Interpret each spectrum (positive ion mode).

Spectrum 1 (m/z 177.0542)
m=93.031 i=46
m=117.059 i=61
m=119.045 i=48
m=121.028 i=295 C7H5O2+ loss of C3H4O
m=122.096 i=48
m=148.955 i=71
m=149.022 i=999 C8H5O3+ loss of C2H4
m=150.025 i=173
m=158.063 i=40
m=169.011 i=42
m=177.051 i=50
Composition C10H9O3+; not identified further. This scan alone may not settle the call. Retention time: 217 s.
Ranked candidates for C10H10O4 [M+H-H2O]+: Monoethyl phthalate, CCOC(=O)c1ccccc1C(=O)O: 32%; not listed: 68%

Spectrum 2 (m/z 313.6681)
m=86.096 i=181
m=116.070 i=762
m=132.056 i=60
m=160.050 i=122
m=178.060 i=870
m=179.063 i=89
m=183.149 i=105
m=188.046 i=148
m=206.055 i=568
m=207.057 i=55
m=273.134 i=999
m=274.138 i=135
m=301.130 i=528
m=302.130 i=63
By mass alone: 86.096 C5H12N+. Commonly read as 86.096 (leucine or isoleucine immonium), though other structures fit. No formula scored well. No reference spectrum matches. Retention time: 189 s.

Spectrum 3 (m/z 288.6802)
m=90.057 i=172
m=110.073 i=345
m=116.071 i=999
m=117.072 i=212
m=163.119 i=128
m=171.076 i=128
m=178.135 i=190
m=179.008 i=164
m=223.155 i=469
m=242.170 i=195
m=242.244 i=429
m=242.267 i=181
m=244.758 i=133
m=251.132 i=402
No formula scored well. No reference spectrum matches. Retention time: 211 s.

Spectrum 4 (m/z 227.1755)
m=86.097 i=542 C5H12N+ loss of C7H11NO2
m=87.099 i=28
m=114.065 i=23
m=114.088 i=211
m=121.066 i=34
m=126.093 i=30
m=154.158 i=159 C10H20N+ loss of C2H3NO2
m=170.103 i=30
m=181.125 i=24
m=182.153 i=252 C11H20NO+ loss of CH3NO
m=183.095 i=39
m=199.176 i=150
m=200.173 i=37
m=227.175 i=999 precursor
C12H23N2O2+; most likely C12H22N2O2 as [M+H]+. No structure assigned. This scan alone may not settle the call. Retention time: 171 s.
Ranked candidates for C12H22N2O2 [M+H]+: Cyclo(L-leucyl-leucyl), CC(C)CC1NC(=O)C(CC(C)C)NC1=O: 27%; Cyclo-(Leu-Ile), CCC(C)C1N=C(O)C(CC(C)C)N=C1O: 6%; cyclo(L-isoleucyl-isoleucyl), CCC(C)C1NC(=O)C(C(C)CC)NC1=O: 6%; 3,3,6,6-tetraethylpiperazine-2,5-dione, CCC1(CC)NC(=O)C(CC)(CC)NC1=O: 4%; not listed: 57%

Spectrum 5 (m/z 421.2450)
m=151.123 i=767 C9H15N2+
m=152.127 i=89
m=179.117 i=175 C10H15N2O+
m=207.113 i=999 C11H15N2O2+
m=208.114 i=94
m=215.139 i=705 C10H19N2O3+
m=216.143 i=74
C21H33N4O5+; most likely C21H32N4O5 as [M+H]+. No structure assigned. Retention time: 177 s.

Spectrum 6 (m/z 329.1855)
m=130.078 i=104
m=147.073 i=179
m=148.075 i=666 C9H10NO+ loss of C10H15NO2
m=149.020 i=104
m=179.001 i=101
m=185.166 i=116
m=197.021 i=110
m=208.096 i=402 C11H14NO3+ loss of C8H11N
m=211.146 i=122 C16H19+ loss of C3H6N2O3
m=227.106 i=157 C15H15O2+ loss of C4H10N2O
m=243.167 i=122
m=273.143 i=132
m=286.871 i=113
m=329.186 i=999 precursor
C19H25N2O3+; most likely C19H24N2O3 as [M+H]+. No structure assigned. This scan alone may not settle the call. Retention time: 216 s.

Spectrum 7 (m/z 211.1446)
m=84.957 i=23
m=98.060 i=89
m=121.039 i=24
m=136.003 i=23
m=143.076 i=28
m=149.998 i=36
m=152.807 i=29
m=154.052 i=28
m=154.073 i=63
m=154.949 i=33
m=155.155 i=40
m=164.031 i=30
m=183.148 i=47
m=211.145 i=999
[M+H]+ of C11H18N2O2; a weak lead is Cyclo(proline-leucine), CC(C)CC1NC(=O)C2CCCN2C1=O or something close to it. Retention time: 210 s.

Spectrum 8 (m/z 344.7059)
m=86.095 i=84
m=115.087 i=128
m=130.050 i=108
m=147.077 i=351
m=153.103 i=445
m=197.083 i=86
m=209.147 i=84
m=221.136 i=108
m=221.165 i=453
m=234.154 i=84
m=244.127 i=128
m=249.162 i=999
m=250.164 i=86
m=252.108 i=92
By mass alone: 115.087 C5H11N2O+, 86.095 C5H12N+. No formula scored well. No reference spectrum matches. Retention time: 194 s.

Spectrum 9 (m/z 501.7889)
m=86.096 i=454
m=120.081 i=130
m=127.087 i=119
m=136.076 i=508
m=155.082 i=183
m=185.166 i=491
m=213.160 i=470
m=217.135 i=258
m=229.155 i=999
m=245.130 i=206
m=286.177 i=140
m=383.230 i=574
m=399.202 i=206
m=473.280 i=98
By mass alone: 120.081 C8H10N+, 86.096 C5H12N+. Commonly read as 86.096 (leucine or isoleucine immonium), though other structures fit. No formula scored well. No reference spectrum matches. Retention time: 172 s.

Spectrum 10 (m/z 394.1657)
m=103.040 i=506 C4H7O3+
m=107.049 i=214 C7H7O+
m=156.082 i=280 C11H10N+
m=168.078 i=274
m=185.075 i=219
m=258.137 i=200
m=288.137 i=327 C20H18NO+ loss of C3H6O4
m=292.133 i=295 C19H18NO2+ loss of C4H6O3
m=304.132 i=999 C20H18NO2+ loss of C3H6O3
m=316.134 i=582 C21H18NO2+ loss of C2H6O3
m=334.146 i=820 C21H20NO3+ loss of C2H4O2
m=335.149 i=250
m=348.165 i=345
m=394.165 i=915 precursor
Best ion formula, uncertain: C23H24NO5+. Retention time: 193 s.

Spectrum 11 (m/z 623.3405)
m=86.095 i=50 C5H12N+
m=212.103 i=197 C9H14N3O3+
m=229.154 i=999 C11H21N2O3+
m=230.158 i=120
m=281.149 i=158
m=309.144 i=93
m=395.193 i=152 C18H27N4O6+
m=440.251 i=136
m=606.314 i=223 C29H44N5O9+ loss of NH3
m=607.315 i=77
C29H47N6O9+; most likely C29H46N6O9 as [M+H]+. No structure assigned. Retention time: 174 s.

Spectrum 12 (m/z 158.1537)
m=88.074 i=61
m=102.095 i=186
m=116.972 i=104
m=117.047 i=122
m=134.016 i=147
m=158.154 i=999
Composition C9H20NO+; not identified further. Retention time: 204 s.

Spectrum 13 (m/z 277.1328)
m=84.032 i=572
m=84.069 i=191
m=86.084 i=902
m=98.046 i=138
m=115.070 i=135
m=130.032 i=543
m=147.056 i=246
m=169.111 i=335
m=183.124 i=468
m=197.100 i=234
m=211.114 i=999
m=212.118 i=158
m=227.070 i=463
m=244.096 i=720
Tentative formulas, best first: C10H21N4O3S+ (83% of fragment height). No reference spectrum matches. Retention time: 142 s.

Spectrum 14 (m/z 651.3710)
m=147.075 i=70 C5H11N2O3+
m=215.141 i=44 C15H19O+
m=229.155 i=77 C11H21N2O3+
m=244.129 i=999 C10H18N3O4+
m=245.132 i=116
m=309.180 i=150
m=408.248 i=66
m=409.248 i=40
m=440.253 i=50
C31H51N6O9+; most likely C31H50N6O9 as [M+H]+. No structure assigned. Retention time: 184 s.

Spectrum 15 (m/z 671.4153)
m=120.081 i=126 C8H10N+
m=126.055 i=42 C6H8NO2+
m=217.135 i=185 C13H17N2O+
m=245.129 i=106
m=279.172 i=107
m=376.224 i=81
m=473.278 i=999 C25H37N4O5+ loss of C10H18N2O2
m=474.281 i=265
m=671.416 i=65 precursor
[M+H]+ of C35H54N6O7; a weak lead is CC(C)CC(NC(=O)C(Cc1ccccc1)NC(=O)C1CCCN1C(=O)C1CCCN1C(=O)C(NC(=O)C(N)C(C)C)C(C)C)C(=O)O or something close to it. Class: Polypeptides. Retention time: 168 s.
Ranked candidates for C35H54N6O7 [M+H]+: CC(C)CC(NC(=O)C(Cc1ccccc1)NC(=O)C1CCCN1C(=O)C1CCCN1C(=O)C(NC(=O)C(N)C(C)C)C(C)C)C(=O)O: 58%; CCC(C)C(NC(=O)C(Cc1ccccc1)NC(=O)C1CCCN1C(=O)C1CCCN1C(=O)C(NC(=O)C(N)C(C)C)C(C)C)C(=O)O (in silico): 5%; not listed: 37%

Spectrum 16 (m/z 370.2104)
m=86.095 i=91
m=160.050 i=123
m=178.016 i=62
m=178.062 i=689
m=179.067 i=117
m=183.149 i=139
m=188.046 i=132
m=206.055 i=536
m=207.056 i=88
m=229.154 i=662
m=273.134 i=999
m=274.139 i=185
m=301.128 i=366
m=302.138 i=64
By mass alone: 86.095 C5H12N+. No formula scored well. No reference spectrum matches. Retention time: 204 s.

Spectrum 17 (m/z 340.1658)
m=107.048 i=205 C7H7O+
m=116.070 i=93 C5H10NO2+
m=137.071 i=42 C7H9N2O+
m=168.053 i=236
m=190.097 i=53 C10H12N3O+ loss of C9H10O2
m=206.127 i=40 C11H16N3O+ loss of C8H6O2
m=212.122 i=159
m=218.093 i=53 C11H12N3O2+ loss of C8H10O
m=219.100 i=101 C13H15O3+ loss of C6H7N3
m=233.117 i=75 C14H17O3+ loss of C5H5N3
m=234.124 i=929 C12H16N3O2+ loss of C7H6O
m=235.125 i=85
m=312.170 i=47 C18H22N3O2+ loss of CO
m=340.167 i=999 precursor
Best ion formula, uncertain: C19H22N3O3+. Retention time: 172 s.

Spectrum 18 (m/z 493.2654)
m=124.076 i=72 C7H10NO+
m=194.117 i=999 C11H16NO2+
m=195.120 i=102
m=215.138 i=72 C10H19N2O3+
m=223.144 i=458 C12H19N2O2+
m=224.147 i=93
m=251.137 i=75 C13H19N2O3+
m=269.149 i=134 C13H21N2O4+
m=279.133 i=551 C14H19N2O4+
m=280.136 i=89
m=348.191 i=146 C18H26N3O4+ loss of C6H11NO3
m=376.189 i=136
m=447.259 i=99 C23H35N4O5+ loss of CH2O2
m=493.265 i=135 precursor
C24H37N4O7+; most likely C24H36N4O7 as [M+H]+. No structure assigned. Retention time: 184 s.

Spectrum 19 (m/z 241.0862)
m=86.099 i=78
m=111.043 i=71 C6H7O2+ loss of C9H6O
m=115.071 i=66
m=151.935 i=71
m=152.062 i=305
m=152.112 i=93
m=153.053 i=98 C8H9O3+ loss of C7H4
m=153.083 i=63
m=158.046 i=88
m=188.982 i=76
m=208.989 i=81
m=209.060 i=999 C14H9O2+ loss of CH4O
m=210.061 i=151
m=212.050 i=78
Best ion formula, uncertain: C15H13O3+. Retention time: 222 s.
Ranked candidates for C15H12O3 [M+H]+: Methyl 2-benzoylbenzoate, COC(=O)c1ccccc1C(=O)c1ccccc1: 21%; methyl 9H-xanthene-4-carboxylate, COC(=O)c1cccc2c1Oc1ccccc1C2: 5%; not listed: 74%

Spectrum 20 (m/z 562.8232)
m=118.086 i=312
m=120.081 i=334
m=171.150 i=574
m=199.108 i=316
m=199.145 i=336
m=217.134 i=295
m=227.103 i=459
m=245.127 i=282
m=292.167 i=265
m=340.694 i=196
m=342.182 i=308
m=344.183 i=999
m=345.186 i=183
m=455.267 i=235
By mass alone: 118.086 C5H12NO2+. No formula scored well. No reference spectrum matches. Retention time: 168 s.

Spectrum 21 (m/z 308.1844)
m=116.970 i=64
m=136.076 i=969 C8H10NO+ loss of C9H16O3
m=147.041 i=67
m=165.052 i=302
m=182.080 i=999 C9H12NO3+ loss of C8H14O
m=183.086 i=89
m=197.129 i=81
m=239.790 i=49
m=241.123 i=52 C16H17O2+ loss of CH9NO2
m=245.150 i=49
m=266.163 i=61
m=278.212 i=49
m=296.149 i=49
m=306.218 i=69
Likely Tyr-C8:0, CCCCCCCC(=O)NC(Cc1ccc(O)cc1)C(=O)O or a close isomer (C17H25NO4, [M+H]+). Class: Carboxylic acids and derivatives. This scan alone may not settle the call. Retention time: 196 s.
Ranked candidates for C17H25NO4 [M+H]+: Tyr-C8:0, CCCCCCCC(=O)NC(Cc1ccc(O)cc1)C(=O)O: 18%; not listed: 82%

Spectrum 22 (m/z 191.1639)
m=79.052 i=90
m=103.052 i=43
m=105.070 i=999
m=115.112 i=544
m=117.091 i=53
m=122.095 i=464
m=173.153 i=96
Best ion formula, uncertain: C10H23O3+. Retention time: 187 s.

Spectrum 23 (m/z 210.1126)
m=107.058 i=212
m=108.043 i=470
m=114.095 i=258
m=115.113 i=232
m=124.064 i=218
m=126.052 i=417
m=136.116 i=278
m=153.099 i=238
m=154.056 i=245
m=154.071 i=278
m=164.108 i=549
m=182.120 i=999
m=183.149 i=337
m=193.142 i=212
Best ion formula, uncertain: C11H16NO3+. Much of the strong signal is not assigned to this ion. Retention time: 190 s.

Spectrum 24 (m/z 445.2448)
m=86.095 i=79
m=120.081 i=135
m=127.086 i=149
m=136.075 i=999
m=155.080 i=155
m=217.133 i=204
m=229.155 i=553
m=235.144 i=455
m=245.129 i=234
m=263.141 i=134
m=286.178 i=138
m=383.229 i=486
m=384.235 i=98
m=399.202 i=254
Mass differences fit C2H6O to 399.202. By mass alone: 120.081 C8H10N+, 86.095 C5H12N+. Tentative formulas, best first: C23H33N4O5+ (97% of fragment height). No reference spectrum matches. Retention time: 170 s.

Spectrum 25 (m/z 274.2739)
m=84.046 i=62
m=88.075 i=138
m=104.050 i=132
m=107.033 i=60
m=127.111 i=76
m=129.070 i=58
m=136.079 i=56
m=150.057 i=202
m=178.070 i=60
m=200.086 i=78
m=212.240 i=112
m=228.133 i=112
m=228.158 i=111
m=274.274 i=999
Composition C16H36NO2+; not identified further. This scan alone may not settle the call. Retention time: 211 s.

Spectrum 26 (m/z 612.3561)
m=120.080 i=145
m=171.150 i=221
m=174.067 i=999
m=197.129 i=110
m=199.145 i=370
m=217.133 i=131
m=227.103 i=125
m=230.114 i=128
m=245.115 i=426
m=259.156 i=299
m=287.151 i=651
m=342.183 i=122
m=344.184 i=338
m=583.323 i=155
No formula scored well. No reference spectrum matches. Retention time: 173 s.

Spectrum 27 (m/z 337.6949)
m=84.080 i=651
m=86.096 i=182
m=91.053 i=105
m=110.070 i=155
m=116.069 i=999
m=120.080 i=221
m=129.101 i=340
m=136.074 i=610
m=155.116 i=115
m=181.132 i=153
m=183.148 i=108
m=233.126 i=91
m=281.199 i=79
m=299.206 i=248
By mass alone: 86.096 C5H12N+, 84.080 C5H10N+. Commonly read as 86.096 (leucine or isoleucine immonium), 84.080 (lysine or pipecolate immonium), though other structures fit. No formula scored well. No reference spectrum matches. Retention time: 137 s.

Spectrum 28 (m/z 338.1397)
m=120.084 i=180
m=130.063 i=148
m=131.069 i=148 C6H11O3+
m=145.064 i=169 C10H9O+ loss of C10H11NO3
m=217.098 i=136
m=222.126 i=139 C16H16N+ loss of C4H4O4
m=227.077 i=141
m=244.130 i=123
m=245.136 i=123
m=260.104 i=123 C18H14NO+ loss of C2H6O3
m=268.134 i=155 C17H18NO2+ loss of C3H2O2
m=274.122 i=638 C19H16NO+ loss of CH2O2 + H2O
m=320.128 i=999 C20H18NO3+ loss of H2O
m=321.121 i=206
Best ion formula, uncertain: C20H20NO4+. Retention time: 201 s.

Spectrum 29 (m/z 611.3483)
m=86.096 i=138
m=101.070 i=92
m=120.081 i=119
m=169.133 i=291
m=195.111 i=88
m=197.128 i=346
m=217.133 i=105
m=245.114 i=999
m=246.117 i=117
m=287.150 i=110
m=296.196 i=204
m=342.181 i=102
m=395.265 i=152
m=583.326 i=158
By mass alone: 120.081 C8H10N+, 101.070 C4H9N2O+, 86.096 C5H12N+. No formula scored well. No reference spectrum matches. Retention time: 170 s.

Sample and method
Organism listed for the study: Escherichia coli
Acquired on: maXis 4G
Run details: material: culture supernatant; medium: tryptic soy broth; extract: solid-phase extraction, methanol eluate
Project: AMG Bloom Attack
